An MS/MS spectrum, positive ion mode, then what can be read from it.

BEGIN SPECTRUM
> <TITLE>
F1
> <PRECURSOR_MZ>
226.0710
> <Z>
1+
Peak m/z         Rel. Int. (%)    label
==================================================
87.0441          29               C4H7O2+
116.9661         4
118.9620         5
130.0497         5                C5H8NO3+
140.0342         100              C6H6NO3+
141.9777         37               C4NO5+
158.9944         4
184.0251         6
226.0703         42               C10H12NO5+ precursor
END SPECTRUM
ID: C10H12NO5+; most likely C10H11NO5 as [M+H]+. No structure assigned. (p = 0.87). RT 3.5 min.

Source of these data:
Sample origin: Homo sapiens
Sample metadata: extract: lyophilized; method: LC-MS/MS positive, data-dependent MS2 setting IE1; treatment: vegan diet; material: stool
Title: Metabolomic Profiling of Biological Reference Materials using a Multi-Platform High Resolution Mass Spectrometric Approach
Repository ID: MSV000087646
